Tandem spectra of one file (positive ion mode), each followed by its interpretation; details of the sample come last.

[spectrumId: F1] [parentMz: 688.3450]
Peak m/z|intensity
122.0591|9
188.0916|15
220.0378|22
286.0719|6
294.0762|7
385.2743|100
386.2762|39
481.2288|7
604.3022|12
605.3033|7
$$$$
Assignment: Tentative composition C33H55NO12P+. It comes off at 6.2 min.
Peak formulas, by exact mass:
  122.0591: C7H8NO+
  188.0916: C8H14NO4+
  286.0719: C15H12NO5+
  294.0762: C17H12NO4+
  385.2743: C25H37O3+
  604.3022: C32H47NO8P+ (loss of CH8O4)
Ranked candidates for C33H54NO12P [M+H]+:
  CCC=CCC=CCC=CCC=CCC=CCC=CCCC(=O)OC(CO)COP(=O)(O)OCCNCC1(O)OCC(O)C(O)C1O: 0.33
  CCC=CCC=CCC=CCC=CCC=CCC=CCCC(=O)OCC(O)COP(=O)(O)OCCNCC1(O)OCC(O)C(O)C1O: 0.14
  something else: 0.53

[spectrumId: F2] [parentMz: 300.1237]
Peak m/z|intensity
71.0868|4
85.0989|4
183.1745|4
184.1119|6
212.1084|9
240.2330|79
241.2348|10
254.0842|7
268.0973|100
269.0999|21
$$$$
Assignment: Tentative composition C17H18NO4+. This scan alone may not settle the call. Some main peaks are unassigned, so the spectrum may be mixed. It comes off at 5.3 min.

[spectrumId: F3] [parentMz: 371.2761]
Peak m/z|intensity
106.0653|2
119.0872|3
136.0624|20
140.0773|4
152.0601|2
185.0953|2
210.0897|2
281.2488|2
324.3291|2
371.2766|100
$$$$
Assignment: Tentative composition C19H40NaO5+. This ion alone may not settle the call. It comes off at 7.2 min.

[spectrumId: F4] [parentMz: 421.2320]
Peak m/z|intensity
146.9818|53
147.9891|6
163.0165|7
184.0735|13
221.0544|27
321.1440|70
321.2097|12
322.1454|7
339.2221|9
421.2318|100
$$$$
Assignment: [M+Na]+ of C18H39O7P; best candidate, uncertain: Tri(butoxyethyl)phosphate, CCCCOCCOP(=O)(OCCOCCCC)OCCOCCCC. Class: Organic phosphoric acids and derivatives. It comes off at 7.0 min.
Peak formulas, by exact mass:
  146.9818: C2H5NaO4P+
  184.0735: C9H12O4+•
  221.0544: C6H15NaO5P+
  321.1440: C12H27NaO6P+
  421.2318: C18H39NaO7P+ (precursor)
Ranked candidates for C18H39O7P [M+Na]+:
  Tri(butoxyethyl)phosphate, CCCCOCCOP(=O)(OCCOCCCC)OCCOCCCC: 0.64
  something else: 0.36

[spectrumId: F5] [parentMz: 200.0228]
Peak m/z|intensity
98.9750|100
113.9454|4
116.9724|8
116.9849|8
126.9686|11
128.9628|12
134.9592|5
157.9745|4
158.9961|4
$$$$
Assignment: Likely inorganic or metal-containing ion. It comes off at 5.1 min.

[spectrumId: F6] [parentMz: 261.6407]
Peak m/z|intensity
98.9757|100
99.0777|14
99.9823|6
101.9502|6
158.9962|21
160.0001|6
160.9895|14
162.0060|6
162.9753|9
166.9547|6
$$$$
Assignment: Likely inorganic or metal-containing ion. It comes off at 4.8 min.

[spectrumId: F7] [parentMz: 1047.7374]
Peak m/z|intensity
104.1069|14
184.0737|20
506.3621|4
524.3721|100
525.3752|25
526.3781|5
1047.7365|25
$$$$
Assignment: Composition C52H109N2O14P2+; not identified further. Some main peaks are unassigned, so the spectrum may be mixed. It comes off at 7.4 min.

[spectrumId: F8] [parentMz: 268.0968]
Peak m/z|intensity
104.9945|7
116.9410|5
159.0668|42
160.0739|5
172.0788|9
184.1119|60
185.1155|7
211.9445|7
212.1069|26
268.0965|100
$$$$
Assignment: C16H14NO3+; most likely C16H13NO3 as [M+H]+. No structure assigned. This scan alone may not settle the call. It comes off at 5.6 min.
Peak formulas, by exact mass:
  159.0668: C10H9NO+•
  184.1119: C13H14N+ (loss of C3O3)
  212.1069: C14H14NO+ (loss of C2O2)
  268.0965: C16H14NO3+ (precursor)
Ranked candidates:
  Coumarin 343, O=C(O)c1cc2cc3c4c(c2oc1=O)CCCN4CCC3 as [M+H-H2O]+: 0.09
  COc1cccc(-c2cc(=O)c3ccccc3o2)c1N as [M+H]+: 0.04
  something else: 0.87

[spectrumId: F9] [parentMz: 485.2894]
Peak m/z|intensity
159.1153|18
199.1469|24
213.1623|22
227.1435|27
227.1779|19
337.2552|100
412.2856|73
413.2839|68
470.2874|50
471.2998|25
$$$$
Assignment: No confident formula. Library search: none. It comes off at 4.8 min.

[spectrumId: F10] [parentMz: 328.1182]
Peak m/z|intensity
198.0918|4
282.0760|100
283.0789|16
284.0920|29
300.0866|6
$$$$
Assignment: C18H18NO5+; most likely C18H17NO5 as [M+H]+. No structure assigned. It comes off at 4.6 min.
Peak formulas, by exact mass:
  198.0918: C13H12NO+
  282.0760: C16H12NO4+ (loss of C2H6O)
  284.0920: C16H14NO4+ (loss of C2H4O)
  300.0866: C16H14NO5+ (loss of C2H4)

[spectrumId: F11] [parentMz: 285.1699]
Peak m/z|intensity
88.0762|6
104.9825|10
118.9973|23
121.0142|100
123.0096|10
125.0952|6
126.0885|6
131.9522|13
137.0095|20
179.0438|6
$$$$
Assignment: Tentative formulas, best first: C16H21N4O+ 0.08. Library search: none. It comes off at 7.1 min.

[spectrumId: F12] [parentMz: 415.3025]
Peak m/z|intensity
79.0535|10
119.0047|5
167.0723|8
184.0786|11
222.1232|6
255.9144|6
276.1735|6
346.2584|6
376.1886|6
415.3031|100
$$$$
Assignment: Tentative composition C21H44NaO6+. This ion alone may not settle the call. It comes off at 7.2 min.

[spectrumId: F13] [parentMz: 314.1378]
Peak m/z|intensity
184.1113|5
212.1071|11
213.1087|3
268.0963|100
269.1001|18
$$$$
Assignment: Likely Coumarin 314, CCOC(=O)c1cc2cc3c4c(c2oc1=O)CCCN4CCC3 (C18H19NO4, [M+H]+). Class: Coumarins and derivatives. It comes off at 5.5 min.
Peak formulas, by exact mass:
  184.1113: C13H14N+
  212.1071: C14H14NO+
  268.0963: C16H14NO3+ (loss of C2H6O)
Ranked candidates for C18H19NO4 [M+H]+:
  Coumarin 314, CCOC(=O)c1cc2cc3c4c(c2oc1=O)CCCN4CCC3: 0.84
  something else: 0.16

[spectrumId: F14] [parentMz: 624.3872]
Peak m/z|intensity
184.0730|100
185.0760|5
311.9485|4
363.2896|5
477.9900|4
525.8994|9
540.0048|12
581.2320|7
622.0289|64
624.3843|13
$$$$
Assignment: Tentatively the lipid PC 22:1;O2 (C30H58NO10P, [M+H]+). It comes off at 7.6 min.
Peak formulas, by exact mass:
  184.0730: C5H15NO4P+
  363.2896: C23H39O3+
  624.3843: C30H59NO10P+ (precursor)

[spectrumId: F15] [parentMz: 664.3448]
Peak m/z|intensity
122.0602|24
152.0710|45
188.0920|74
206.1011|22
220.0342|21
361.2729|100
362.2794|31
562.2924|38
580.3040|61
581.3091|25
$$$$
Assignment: C31H55NO12P+; most likely C31H54NO12P as [M+H]+. No structure assigned. It comes off at 6.2 min.
Peak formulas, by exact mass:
  122.0602: C7H8NO+
  152.0710: C8H10NO2+
  188.0920: C8H14NO4+
  206.1011: C8H16NO5+
  361.2729: C23H37O3+
  362.2794: C19H41NO3P+
  562.2924: C30H45NO7P+
  580.3040: C30H47NO8P+ (loss of CH8O4)
Ranked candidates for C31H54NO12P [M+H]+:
  CCCCCC=CCC=CCC=CCC=CCCCC(=O)OC(CO)COP(=O)(O)OCCNCC1(O)OCC(O)C(O)C1O (in silico): 0.13
  CCCCCC=CCC=CCC=CCC=CCCCC(=O)OCC(O)COP(=O)(O)OCCNCC1(O)OCC(O)C(O)C1O (in silico): 0.06
  something else: 0.81

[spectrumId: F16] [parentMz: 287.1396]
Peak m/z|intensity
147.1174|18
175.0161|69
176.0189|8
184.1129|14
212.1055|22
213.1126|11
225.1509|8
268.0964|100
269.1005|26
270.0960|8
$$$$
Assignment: No confident formula. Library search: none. It comes off at 5.1 min.

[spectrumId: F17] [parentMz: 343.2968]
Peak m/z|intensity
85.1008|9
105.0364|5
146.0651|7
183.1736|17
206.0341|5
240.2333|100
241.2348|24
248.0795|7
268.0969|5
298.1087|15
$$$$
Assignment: Tentative composition C19H39N2O3+. It comes off at 5.2 min.

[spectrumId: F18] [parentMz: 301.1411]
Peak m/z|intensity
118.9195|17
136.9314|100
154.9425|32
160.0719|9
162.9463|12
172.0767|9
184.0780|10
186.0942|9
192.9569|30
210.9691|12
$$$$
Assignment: Composition C16H22NaO4+; not identified further. This ion alone may not settle the call. Some main peaks are unassigned, so the spectrum may be mixed. It comes off at 7.3 min.

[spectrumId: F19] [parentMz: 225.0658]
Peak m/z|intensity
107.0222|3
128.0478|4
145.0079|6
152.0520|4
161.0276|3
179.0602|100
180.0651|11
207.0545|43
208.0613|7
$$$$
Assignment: Best structure, with high confidence: phenazine-1-carboxylic acid, O=C(O)c1cccc2nc3ccccc3nc12 (C13H8N2O2, [M+H]+). This scan alone may not settle the call. It comes off at 4.4 min.
Peak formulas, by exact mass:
  179.0602: C12H7N2+ (loss of CH2O2)
  207.0545: C13H7N2O+ (loss of H2O)
Ranked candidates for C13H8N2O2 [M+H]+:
  phenazine-1-carboxylic acid, O=C(O)c1cccc2nc3ccccc3nc12: 0.93
  something else: 0.07

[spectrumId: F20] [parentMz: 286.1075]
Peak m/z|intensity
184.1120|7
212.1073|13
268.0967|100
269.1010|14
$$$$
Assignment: Likely Coumarin 343, O=C(O)c1cc2cc3c4c(c2oc1=O)CCCN4CCC3 (C16H15NO4, [M+H]+). It comes off at 5.2 min.
Peak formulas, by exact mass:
  184.1120: C13H14N+
  212.1073: C14H14NO+ (loss of C2H2O3)
  268.0967: C16H14NO3+ (loss of H2O)
Ranked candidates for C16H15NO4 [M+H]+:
  Coumarin 343, O=C(O)c1cc2cc3c4c(c2oc1=O)CCCN4CCC3: 0.82
  something else: 0.18

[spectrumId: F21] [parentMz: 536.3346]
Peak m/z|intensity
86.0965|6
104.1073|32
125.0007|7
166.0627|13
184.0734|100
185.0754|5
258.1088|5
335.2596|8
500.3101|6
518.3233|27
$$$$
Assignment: C26H51NO8P+; most likely C26H50NO8P as [M+H]+. No structure assigned. It comes off at 5.3 min.
Peak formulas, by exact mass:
  86.0965: C5H12N+
  104.1073: C5H14NO+
  166.0627: C5H13NO3P+
  184.0734: C5H15NO4P+
  258.1088: C8H21NO6P+
  500.3101: C26H47NO6P+ (loss of 2 H2O)
  518.3233: C26H49NO7P+ (loss of H2O)

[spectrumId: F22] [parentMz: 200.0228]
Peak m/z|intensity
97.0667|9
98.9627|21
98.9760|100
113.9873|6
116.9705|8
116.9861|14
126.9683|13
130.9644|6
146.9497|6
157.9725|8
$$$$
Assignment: Likely inorganic or metal-containing ion. It comes off at 5.4 min.

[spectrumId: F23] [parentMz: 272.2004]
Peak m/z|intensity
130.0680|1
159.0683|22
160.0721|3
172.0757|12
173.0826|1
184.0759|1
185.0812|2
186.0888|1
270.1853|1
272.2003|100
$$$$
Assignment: [M+H]+ of C18H25NO; best candidate, uncertain: 2-Nonylquinolin-4(1h)-One, CCCCCCCCCc1cc(=O)c2ccccc2[nH]1. It comes off at 6.4 min.
Peak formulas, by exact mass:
  159.0683: C10H9NO+•
  172.0757: C11H10NO+
  272.2003: C18H26NO+ (precursor)
Ranked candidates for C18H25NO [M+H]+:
  2-Nonylquinolin-4(1h)-One, CCCCCCCCCc1cc(=O)c2ccccc2[nH]1: 0.65
  3-methyl-2-octyl-1H-quinolin-4-one, CCCCCCCCc1[nH]c2ccccc2c(=O)c1C: 0.04
  something else: 0.31

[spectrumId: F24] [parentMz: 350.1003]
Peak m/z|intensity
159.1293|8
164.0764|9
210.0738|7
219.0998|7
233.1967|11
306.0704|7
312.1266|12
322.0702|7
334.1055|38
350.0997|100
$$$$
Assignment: Tentative composition C18H17NNaO5+. This scan alone may not settle the call. It comes off at 4.6 min.

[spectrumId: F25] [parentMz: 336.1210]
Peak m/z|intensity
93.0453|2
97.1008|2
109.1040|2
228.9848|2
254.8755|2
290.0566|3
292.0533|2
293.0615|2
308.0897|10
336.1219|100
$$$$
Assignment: Tentative composition C18H19NNaO4+. This scan alone may not settle the call. It comes off at 5.5 min.

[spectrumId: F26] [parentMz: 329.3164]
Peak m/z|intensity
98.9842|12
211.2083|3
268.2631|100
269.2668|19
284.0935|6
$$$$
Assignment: [M+H]+ of C19H40N2O2; a weak lead is N,N-dimethyl-3-(tetradecanoylamino)propan-1-amine oxide, CCCCCCCCCCCCCC(=O)NCCC[N+](C)(C)[O-] or something close to it. It comes off at 5.6 min.
Peak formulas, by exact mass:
  268.2631: C17H34NO+ (loss of C2H7NO)
Ranked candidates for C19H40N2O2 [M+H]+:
  N,N-dimethyl-3-(tetradecanoylamino)propan-1-amine oxide, CCCCCCCCCCCCCC(=O)NCCC[N+](C)(C)[O-]: 0.69
  something else: 0.31

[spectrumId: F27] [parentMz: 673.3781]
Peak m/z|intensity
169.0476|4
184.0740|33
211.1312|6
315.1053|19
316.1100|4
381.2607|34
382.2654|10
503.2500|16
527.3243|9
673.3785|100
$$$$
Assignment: No confident formula. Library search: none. It comes off at 6.8 min.

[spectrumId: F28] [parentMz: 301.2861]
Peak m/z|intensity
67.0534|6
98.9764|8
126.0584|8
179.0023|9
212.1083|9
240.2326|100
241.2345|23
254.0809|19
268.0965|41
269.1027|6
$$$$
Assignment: [M+H]+ of C17H36N2O2; a weak lead is lauramidopropyl dimethylamine oxide, CCCCCCCCCCCC(=O)NCCC[N+](C)(C)[O-] or something close to it. This scan alone may not settle the call. It comes off at 5.3 min.
Peak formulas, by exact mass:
  67.0534: C5H7+
  240.2326: C15H30NO+ (loss of C2H7NO)
Ranked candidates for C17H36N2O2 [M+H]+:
  lauramidopropyl dimethylamine oxide, CCCCCCCCCCCC(=O)NCCC[N+](C)(C)[O-]: 0.53
  something else: 0.47

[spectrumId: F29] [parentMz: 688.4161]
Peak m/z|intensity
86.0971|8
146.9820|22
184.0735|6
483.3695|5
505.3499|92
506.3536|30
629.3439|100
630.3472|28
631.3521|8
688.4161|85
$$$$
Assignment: Tentatively the lipid PC 25:1;O2 (C33H64NO10P, [M+Na]+). It comes off at 7.4 min.
Peak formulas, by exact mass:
  86.0971: C5H12N+
  146.9820: C2H5NaO4P+
  629.3439: C30H55NaO10P+ (loss of C3H9N)
  688.4161: C33H64NNaO10P+ (precursor)

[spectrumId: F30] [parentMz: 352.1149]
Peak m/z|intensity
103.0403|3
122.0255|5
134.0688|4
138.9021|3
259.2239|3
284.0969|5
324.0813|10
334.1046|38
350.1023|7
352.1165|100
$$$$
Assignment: Tentative composition C18H19NNaO5+. This scan alone may not settle the call. It comes off at 4.5 min.
Peak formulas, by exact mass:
  334.1046: C18H17NNaO4+ (loss of H2O)
  352.1165: C18H19NNaO5+ (precursor)
Ranked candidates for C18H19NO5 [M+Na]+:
  4,5-dimethoxy-2-(3-phenylpropanoylamino)benzoic acid, COc1cc(NC(=O)CCc2ccccc2)c(C(=O)O)cc1OC: 0.17
  something else: 0.83

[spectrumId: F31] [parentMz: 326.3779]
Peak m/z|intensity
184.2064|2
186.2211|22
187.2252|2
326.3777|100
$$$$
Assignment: Likely Didecyl-dimethylammonium, CCCCCCCCCC[N+](C)(C)CCCCCCCCCC or a close isomer (C22H48N, [M]+). Class: Organonitrogen compounds. It comes off at 7.0 min.
Peak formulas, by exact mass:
  184.2064: C12H26N+
  186.2211: C12H28N+
  326.3777: C22H48N+ (precursor)
Ranked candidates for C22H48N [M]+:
  Didecyl-dimethylammonium, CCCCCCCCCC[N+](C)(C)CCCCCCCCCC: 0.81
  something else: 0.19

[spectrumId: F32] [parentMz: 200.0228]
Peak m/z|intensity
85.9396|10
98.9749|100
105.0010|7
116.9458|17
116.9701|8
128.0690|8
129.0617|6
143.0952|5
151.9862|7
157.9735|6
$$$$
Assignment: Likely inorganic or metal-containing ion. It comes off at 6.1 min.

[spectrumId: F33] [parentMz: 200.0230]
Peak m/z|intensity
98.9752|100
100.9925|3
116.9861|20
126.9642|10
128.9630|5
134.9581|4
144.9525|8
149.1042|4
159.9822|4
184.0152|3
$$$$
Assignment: Likely inorganic or metal-containing ion. It comes off at 4.4 min.

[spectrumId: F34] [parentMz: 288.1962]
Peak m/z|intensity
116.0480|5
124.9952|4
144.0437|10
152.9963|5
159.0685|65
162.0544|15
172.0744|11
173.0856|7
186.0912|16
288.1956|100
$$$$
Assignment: Tentative composition C18H26NO2+. This scan alone may not settle the call. It comes off at 6.3 min.
Peak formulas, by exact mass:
  144.0437: C9H6NO+
  159.0685: C10H9NO+•
  162.0544: C9H8NO2+
  172.0744: C11H10NO+
  186.0912: C12H12NO+
  288.1956: C18H26NO2+ (precursor)

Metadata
MS platform: impact
Medium: Winstanley artificial sputum medium
Run type: medium control
Setting: static 24-well plate, 37 C
Time: 72 h
Dataset: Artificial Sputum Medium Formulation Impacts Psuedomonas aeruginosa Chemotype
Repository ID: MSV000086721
